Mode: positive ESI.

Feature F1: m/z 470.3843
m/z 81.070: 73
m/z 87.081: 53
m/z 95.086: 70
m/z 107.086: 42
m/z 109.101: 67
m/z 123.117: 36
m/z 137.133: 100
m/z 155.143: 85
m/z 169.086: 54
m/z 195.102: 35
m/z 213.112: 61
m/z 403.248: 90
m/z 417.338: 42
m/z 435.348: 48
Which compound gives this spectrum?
Losses from the precursor: H2O + NH3 to 435.348. Small ions: 169.086 C9H13O3+, 155.143 C10H19O+, 137.133 C10H17+, 123.117 C9H15+, 109.101 C8H13+, 107.086 C8H11+, 95.086 C7H11+, 87.081 C5H11O+, 81.070 C6H9+. No formula scored well. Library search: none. RT 599 s.

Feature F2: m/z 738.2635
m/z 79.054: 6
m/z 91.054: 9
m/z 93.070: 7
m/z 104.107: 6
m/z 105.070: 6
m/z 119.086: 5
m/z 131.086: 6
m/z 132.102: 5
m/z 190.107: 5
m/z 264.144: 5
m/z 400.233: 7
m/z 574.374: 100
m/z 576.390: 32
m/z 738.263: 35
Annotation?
Small ions: 132.102 C6H14NO2+, 131.086 C10H11+, 119.086 C9H11+, 105.070 C8H9+, 104.107 C5H14NO+, 93.070 C7H9+, 91.054 C7H7+, 79.054 C6H7+. No formula scored well. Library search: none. RT 603 s.

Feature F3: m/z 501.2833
m/z 98.984: 8 H4O4P+
m/z 117.055: 100 C5H9O3+
m/z 155.011: 12 C3H8O5P+
m/z 173.021: 5 C3H10O6P+
m/z 197.021: 4 C5H10O6P+
m/z 247.058: 2
m/z 253.047: 7 C8H14O7P+
m/z 311.259: 6 C19H35O3+
m/z 329.269: 23 C19H37O4+
Annotation?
A weak lead: LPG 16:0;O, C22H45O10P, [M+H]+. RT 604 s.

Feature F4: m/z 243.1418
m/z 83.086: 6 C6H11+
m/z 93.070: 3
m/z 95.049: 3
m/z 95.086: 4
m/z 109.101: 7 C8H13+
m/z 111.081: 26 C7H11O+
m/z 123.044: 31 C7H7O2+
m/z 139.076: 12 C8H11O2+
m/z 149.133: 5 C11H17+ loss of C2H6O2S
m/z 151.148: 4
m/z 167.143: 4
m/z 187.079: 100 C9H15O2S+ loss of C4H8
m/z 195.138: 11 C12H19O2+ loss of CH4S
m/z 243.141: 37 C13H23O2S+ (precursor)
What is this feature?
Ion C13H23O2S+, likely [M+H]+ of C13H22O2S; structure open. RT 604 s.

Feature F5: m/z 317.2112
m/z 81.070: 11 C6H9+
m/z 93.070: 9 C7H9+
m/z 95.086: 9 C7H11+
m/z 119.086: 10 C9H11+
m/z 145.101: 9 C11H13+
m/z 149.096: 12 C10H13O+
m/z 175.112: 9 C12H15O+
m/z 250.188: 9
m/z 257.154: 10 C17H21O2+ loss of C3H8O
m/z 268.199: 20
m/z 271.205: 11 C19H27O+ loss of CH2O2
m/z 285.148: 14
m/z 299.200: 11 C20H27O2+ loss of H2O
m/z 317.211: 100 C20H29O3+ (precursor)
Identity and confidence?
The ion is C20H29O3+. RT 606 s.

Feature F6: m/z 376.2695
m/z 81.070: 51 C6H9+
m/z 93.070: 37 C7H9+
m/z 95.086: 34 C7H11+
m/z 107.086: 30 C8H11+
m/z 111.044: 26 C6H7O2+
m/z 133.101: 49 C10H13+
m/z 135.117: 31 C10H15+
m/z 147.117: 23 C11H15+
m/z 149.133: 70 C11H17+
m/z 159.117: 48 C12H15+
m/z 177.128: 32 C12H17O+
m/z 195.138: 100 C12H19O2+
m/z 227.164: 43 C13H23O3+
m/z 277.217: 33 C18H29O2+ loss of CH9NO4
Which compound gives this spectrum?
Ion C19H38NO6+, likely [M+NH4]+ of C19H34O6; structure open. RT 607 s.

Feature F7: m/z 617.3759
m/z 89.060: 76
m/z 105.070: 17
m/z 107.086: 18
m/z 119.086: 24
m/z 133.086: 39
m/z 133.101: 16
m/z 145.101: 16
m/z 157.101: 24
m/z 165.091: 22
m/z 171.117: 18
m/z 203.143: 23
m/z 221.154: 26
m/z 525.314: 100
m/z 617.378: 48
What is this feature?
Small ions: 171.117 C13H15+, 165.091 C10H13O2+, 157.101 C12H13+, 145.101 C11H13+, 133.101 C10H13+, 133.086 C6H13O3+, 119.086 C9H11+, 107.086 C8H11+, 105.070 C8H9+, 89.060 C4H9O2+. Formula candidates: C29H53N4O10+ (100% of fragment height). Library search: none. RT 608 s.

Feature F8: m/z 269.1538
m/z 85.065: 23 C5H9O+
m/z 98.984: 13
m/z 100.989: 15
m/z 125.096: 14 C8H13O+
m/z 135.081: 63 C9H11O+
m/z 177.128: 28 C12H17O+ loss of C6H4O
m/z 191.143: 32
m/z 193.122: 11 C12H17O2+ loss of C6H4
m/z 195.102: 33
m/z 219.138: 20 C14H19O2+ loss of C4H2
m/z 227.144: 11 C16H19O+ loss of C2H2O
m/z 237.149: 14
m/z 251.164: 74
m/z 269.154: 100 C18H21O2+ (precursor)
Best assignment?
Tentative composition C18H21O2+. This spectrum alone may not be enough to confirm it. RT 608 s.

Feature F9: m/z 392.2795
m/z 81.070: 30 C6H9+
m/z 91.054: 27 C7H7+
m/z 93.070: 28 C7H9+
m/z 95.086: 29 C7H11+
m/z 107.086: 27 C8H11+
m/z 113.060: 76 C6H9O2+
m/z 117.070: 26 C9H9+
m/z 131.086: 27 C10H11+
m/z 137.096: 30 C9H13O+
m/z 145.101: 32 C11H13+
m/z 149.024: 100 C8H5O3+
m/z 150.027: 50
m/z 169.101: 62 C13H13+
m/z 343.191: 34
What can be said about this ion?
Tentative composition C23H38NO4+. RT 614 s.

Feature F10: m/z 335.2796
m/z 81.070: 34 C6H9+
m/z 87.081: 38 C5H11O+
m/z 89.060: 90
m/z 95.086: 32 C7H11+
m/z 107.049: 27 C7H7O+
m/z 119.086: 33 C9H11+
m/z 131.086: 41 C10H11+
m/z 133.086: 33
m/z 133.101: 26 C10H13+
m/z 145.102: 30 C11H13+
m/z 159.081: 45
m/z 221.117: 30
m/z 303.196: 32
m/z 303.232: 100
What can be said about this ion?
Ion C18H39O5+, likely [M+H]+ of C18H38O5; structure open. RT 615 s.
Possible structures for C18H38O5 [M+H]+ (probability): 0.17 2-[2-[2-(2-decoxyethoxy)ethoxy]ethoxy]ethanol, CCCCCCCCCCOCCOCCOCCOCCO | 0.83 other

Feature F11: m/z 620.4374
m/z 81.070: 19 C6H9+
m/z 89.060: 52 C4H9O2+
m/z 93.070: 14 C7H9+
m/z 95.086: 13 C7H11+
m/z 107.085: 19 C8H11+
m/z 121.065: 22 C8H9O+
m/z 129.091: 100 C7H13O2+
m/z 133.086: 39 C6H13O3+
m/z 133.102: 18 C10H13+
m/z 145.102: 15 C11H13+
m/z 147.080: 14 C10H11O+
m/z 165.091: 19 C10H13O2+
m/z 233.191: 14 C16H25O+
m/z 277.216: 25 C18H29O2+
What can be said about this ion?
Tentative composition C32H62NO10+. This spectrum alone may not be enough to confirm it. RT 615 s.
Possible structures for C32H58O10 [M+NH4]+ (probability): 0.35 Igepal CA, CC(C)(C)CC(C)(C)c1ccc(OCCOCCOCCOCCOCCOCCOCCOCCOCCO)cc1 | 0.07 CCCCCCCCc1ccc(OCCOCCOCCOCCOCCOCCOCCOCCOCCO)cc1 | 0.58 other

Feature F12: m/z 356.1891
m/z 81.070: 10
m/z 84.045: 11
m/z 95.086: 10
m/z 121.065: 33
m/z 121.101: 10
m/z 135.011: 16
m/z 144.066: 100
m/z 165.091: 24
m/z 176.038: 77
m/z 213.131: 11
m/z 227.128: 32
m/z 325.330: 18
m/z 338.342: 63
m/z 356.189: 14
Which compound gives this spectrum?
Small ions: 144.066 C6H10NO3+, 121.101 C9H13+, 121.065 C8H9O+, 95.086 C7H11+, 84.045 C4H6NO+, 81.070 C6H9+. No formula scored well. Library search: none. RT 617 s.

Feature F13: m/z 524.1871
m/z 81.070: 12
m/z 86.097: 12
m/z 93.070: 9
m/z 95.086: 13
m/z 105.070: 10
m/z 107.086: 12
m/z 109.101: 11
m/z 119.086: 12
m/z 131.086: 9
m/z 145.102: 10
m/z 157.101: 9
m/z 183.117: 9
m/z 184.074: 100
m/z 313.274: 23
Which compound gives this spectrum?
Small ions: 157.101 C12H13+, 145.102 C11H13+, 131.086 C10H11+, 119.086 C9H11+, 109.101 C8H13+, 107.086 C8H11+, 105.070 C8H9+, 95.086 C7H11+, 93.070 C7H9+, 86.097 C5H12N+, 81.070 C6H9+. Formula candidates: C35H26NO4+ (89% of fragment height). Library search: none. RT 626 s.

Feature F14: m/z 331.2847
m/z 81.070: 57 C6H9+
m/z 83.086: 38 C6H11+
m/z 85.101: 35 C6H13+
m/z 91.054: 60 C7H7+
m/z 95.086: 85 C7H11+
m/z 101.060: 32 C5H9O2+
m/z 109.101: 49 C8H13+
m/z 119.086: 25 C9H11+
m/z 123.117: 25 C9H15+
m/z 129.055: 28 C6H9O3+
m/z 149.060: 100
m/z 271.169: 36
m/z 299.200: 36
m/z 313.274: 80 C19H37O3+ loss of H2O
Identity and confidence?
Ion C19H39O4+, likely [M+H]+ of C19H38O4; structure open. RT 626 s.

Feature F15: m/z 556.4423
m/z 81.070: 4 C6H9+
m/z 87.044: 6 C4H7O2+
m/z 89.060: 100 C4H9O2+
m/z 117.091: 4 C6H13O2+
m/z 133.086: 82 C6H13O3+
m/z 173.154: 9 C10H21O2+
m/z 175.111: 4 C12H15O+
m/z 177.112: 20 C8H17O4+
m/z 179.107: 7 C11H15O2+
m/z 221.138: 4
m/z 231.175: 7 C16H23O+
m/z 235.169: 7 C15H23O2+
m/z 283.175: 4 C12H27O7+
m/z 371.228: 39 C16H35O9+
Annotation?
Likely Octaethylene glycol monododecyl ether, CCCCCCCCCCCCOCCOCCOCCOCCOCCOCCOCCOCCO or a close isomer (C28H58O9, [M+NH4]+). Class: Organooxygen compounds. RT 628 s.
Possible structures for C28H58O9 [M+NH4]+ (probability): 0.71 Octaethylene glycol monododecyl ether, CCCCCCCCCCCCOCCOCCOCCOCCOCCOCCOCCOCCO | 0.29 other

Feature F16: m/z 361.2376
m/z 81.070: 17 C6H9+
m/z 87.081: 23 C5H11O+
m/z 91.054: 100 C7H7+
m/z 92.058: 27
m/z 95.086: 16 C7H11+
m/z 105.070: 16 C8H9+
m/z 107.049: 18 C7H7O+
m/z 109.065: 69 C7H9O+
m/z 119.086: 19 C9H11+
m/z 131.086: 16 C10H11+
m/z 135.081: 19 C9H11O+
m/z 185.096: 19 C13H13O+
m/z 268.300: 16
m/z 269.304: 46
Which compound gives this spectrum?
Ion C22H33O4+, likely [M+H]+ of C22H32O4; structure open. RT 631 s.
Possible structures for C22H32O4 [M+H]+ (probability): 0.29 Iloprost, CC#CCC(C)C(O)C=CC1C(O)CC2CC(=CCCCC(=O)O)CC21 | 0.71 other

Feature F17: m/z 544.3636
m/z 93.070: 10 C7H9+
m/z 107.086: 9 C8H11+
m/z 121.101: 9 C9H13+
m/z 131.086: 9 C10H11+
m/z 133.101: 11 C10H13+
m/z 145.102: 11 C11H13+
m/z 157.102: 11 C12H13+
m/z 173.060: 9 C11H9O2+
m/z 237.076: 20 C12H13O5+
m/z 265.108: 10 C14H17O5+
m/z 293.139: 30 C16H21O5+
m/z 351.196: 20
m/z 425.232: 13
m/z 481.296: 100 C30H41O5+ loss of C2H9NO
What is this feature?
Tentative composition C32H50NO6+. RT 632 s.
Possible structures for C32H46O6 [M+NH4]+ (probability): 0.29 leptomycin A, CC(C=CC1OC(=O)C=CC1C)=CC(C)CC=CC(C)=CC(C)C(=O)C(C)C(O)C(C)CC(C)=CC(=O)O | 0.16 CCC(C=CC1CC=CC(=O)O1)=CC(C)CC=CC(C)=CC(C)C(=O)C(C)C(O)C(C)CC(C)=CC(=O)O | 0.55 other

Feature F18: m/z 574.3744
m/z 151.039: 34 C8H7O3+
m/z 167.107: 67 C10H15O2+
m/z 207.102: 20 C12H15O3+
m/z 233.154: 29 C15H21O2+
m/z 234.157: 25
m/z 249.185: 23 C16H25O2+
m/z 277.180: 22 C17H25O3+
m/z 325.144: 31
m/z 381.206: 35
m/z 383.258: 27 C25H35O3+
m/z 399.217: 22 C24H31O5+
m/z 427.212: 100
m/z 445.223: 33 C25H33O7+
m/z 501.285: 40 C29H41O7+ loss of C4H11N
What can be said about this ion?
Tentative composition C33H52NO7+. RT 633 s.

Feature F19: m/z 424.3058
m/z 81.070: 24 C6H9+
m/z 85.101: 22 C6H13+
m/z 89.060: 100
m/z 93.070: 24 C7H9+
m/z 95.086: 28 C7H11+
m/z 105.070: 19 C8H9+
m/z 107.086: 24 C8H11+
m/z 109.101: 26 C8H13+
m/z 119.086: 19 C9H11+
m/z 133.086: 68
m/z 133.101: 22 C10H13+
m/z 145.101: 20 C11H13+
m/z 239.149: 52
m/z 407.338: 20
What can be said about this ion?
Tentative composition C24H42NO5+. RT 637 s.

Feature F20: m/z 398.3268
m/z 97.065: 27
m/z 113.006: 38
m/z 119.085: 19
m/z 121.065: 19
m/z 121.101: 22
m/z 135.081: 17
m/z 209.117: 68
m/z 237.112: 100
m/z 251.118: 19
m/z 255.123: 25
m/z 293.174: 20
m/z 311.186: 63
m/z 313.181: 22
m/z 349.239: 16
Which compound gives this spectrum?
Small ions: 135.081 C9H11O+, 121.101 C9H13+, 121.065 C8H9O+, 119.085 C9H11+, 97.065 C6H9O+. No formula scored well. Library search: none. RT 637 s.

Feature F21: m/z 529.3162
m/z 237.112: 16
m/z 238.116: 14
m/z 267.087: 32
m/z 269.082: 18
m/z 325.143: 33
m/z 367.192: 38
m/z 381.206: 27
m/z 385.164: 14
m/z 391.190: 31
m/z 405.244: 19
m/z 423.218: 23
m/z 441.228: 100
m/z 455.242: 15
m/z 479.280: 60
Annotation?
No formula scored well. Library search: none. RT 639 s.

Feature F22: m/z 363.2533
m/z 81.070: 17 C6H9+
m/z 93.070: 20 C7H9+
m/z 95.086: 18 C7H11+
m/z 107.049: 22 C7H7O+
m/z 121.101: 18 C9H13+
m/z 131.086: 18 C10H11+
m/z 133.101: 19 C10H13+
m/z 135.081: 30 C9H11O+
m/z 149.097: 21 C10H13O+
m/z 229.123: 18
m/z 230.126: 37
m/z 261.185: 100 C17H25O2+
m/z 296.173: 17
m/z 314.184: 19
What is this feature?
Ion C22H35O4+, likely [M+H]+ of C22H34O4; structure open. RT 640 s.

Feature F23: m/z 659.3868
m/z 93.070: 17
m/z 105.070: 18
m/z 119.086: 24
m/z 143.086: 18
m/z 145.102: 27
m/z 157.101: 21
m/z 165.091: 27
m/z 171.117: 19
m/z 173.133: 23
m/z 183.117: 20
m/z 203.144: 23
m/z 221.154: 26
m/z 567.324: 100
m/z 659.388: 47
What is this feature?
Small ions: 173.133 C13H17+, 171.117 C13H15+, 165.091 C10H13O2+, 157.101 C12H13+, 145.102 C11H13+, 143.086 C11H11+, 119.086 C9H11+, 105.070 C8H9+, 93.070 C7H9+. Formula candidates: C31H55N4O11+ (96% of fragment height); C41H56O5P+ (100% of fragment height). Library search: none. RT 640 s.

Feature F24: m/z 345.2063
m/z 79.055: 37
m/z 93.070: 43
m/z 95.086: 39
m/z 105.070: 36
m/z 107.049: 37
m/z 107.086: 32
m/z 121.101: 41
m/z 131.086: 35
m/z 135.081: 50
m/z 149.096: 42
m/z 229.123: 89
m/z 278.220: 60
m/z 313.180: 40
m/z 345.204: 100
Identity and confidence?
Losses from the precursor: CH4O to 313.180. Small ions: 149.096 C10H13O+, 135.081 C9H11O+, 131.086 C10H11+, 121.101 C9H13+, 107.086 C8H11+, 107.049 C7H7O+, 105.070 C8H9+, 95.086 C7H11+, 93.070 C7H9+, 79.055 C6H7+. No formula scored well. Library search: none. RT 641 s.

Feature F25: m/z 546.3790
m/z 147.044: 6 C9H7O2+
m/z 165.055: 21 C9H9O3+
m/z 165.091: 4
m/z 203.107: 5 C13H15O2+
m/z 221.118: 43 C13H17O3+
m/z 233.154: 100 C15H21O2+
m/z 247.170: 9 C16H23O2+
m/z 259.170: 7 C17H23O2+
m/z 269.081: 4
m/z 277.180: 42 C17H25O3+
m/z 325.144: 9
m/z 371.222: 22 C23H31O4+
m/z 469.260: 5
m/z 501.282: 6
Best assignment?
Tentative composition C32H52NO6+. RT 643 s.

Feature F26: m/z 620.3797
m/z 87.044: 12 C4H7O2+
m/z 115.039: 72 C5H7O3+
m/z 163.112: 15 C11H15O+
m/z 219.175: 30 C15H23O+
m/z 233.154: 16 C15H21O2+
m/z 313.180: 12 C20H25O3+
m/z 369.243: 18 C24H33O3+
m/z 371.222: 16 C23H31O4+
m/z 387.254: 57 C24H35O4+
m/z 425.306: 20 C28H41O3+
m/z 427.285: 100 C27H39O4+
m/z 443.316: 41 C28H43O4+
m/z 471.311: 12 C29H43O5+
m/z 473.290: 23 C28H41O6+
What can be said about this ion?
Tentative composition C34H54NO9+. RT 643 s.

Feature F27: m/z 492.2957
m/z 181.122: 10 C11H17O2+
m/z 221.081: 31 C12H13O4+
m/z 277.144: 64 C16H21O4+
m/z 345.134: 3
m/z 401.196: 100
m/z 457.259: 27 C27H37O6+ loss of H2O + NH3
m/z 492.294: 2 C27H42NO7+ (precursor)
Which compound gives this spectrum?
Ion C27H42NO7+, likely [M+NH4]+ of C27H38O7; structure open. RT 644 s.

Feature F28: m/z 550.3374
m/z 87.081: 24 C5H11O+
m/z 95.086: 11 C7H11+
m/z 97.065: 11 C6H9O+
m/z 133.101: 11 C10H13+
m/z 144.066: 13
m/z 149.096: 12 C10H13O+
m/z 177.092: 22 C11H13O2+
m/z 181.122: 90 C11H17O2+
m/z 191.107: 13 C12H15O2+
m/z 219.101: 15 C13H15O3+
m/z 237.112: 39 C13H17O4+
m/z 265.179: 24 C16H25O3+
m/z 293.175: 100 C17H25O4+
m/z 294.183: 12 C17H26O4+•
What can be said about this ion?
Ion C30H48NO8+, likely [M+NH4]+ of C30H44O8; structure open. RT 646 s.

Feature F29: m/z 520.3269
m/z 87.044: 46 C4H7O2+
m/z 95.086: 14 C7H11+
m/z 97.065: 14 C6H9O+
m/z 99.080: 14 C6H11O+
m/z 101.096: 11 C6H13O+
m/z 105.070: 12 C8H9+
m/z 107.086: 13 C8H11+
m/z 108.086: 18
m/z 115.075: 41 C6H11O2+
m/z 117.091: 100 C6H13O2+
m/z 133.101: 12 C10H13+
m/z 157.123: 16 C9H17O2+
m/z 175.133: 38 C9H19O3+
m/z 233.174: 28 C12H25O4+
Which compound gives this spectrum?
Tentative composition C29H46NO7+. This spectrum alone may not be enough to confirm it. RT 646 s.

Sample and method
Source given for the study: Ocean Environmental Samples
Instrument: Q Exactive
Run details: method: Q Exactive LC-MS
Study: 220420 PlumesBlooms EnvMetabOrbi
Tags: Ocean
Accession: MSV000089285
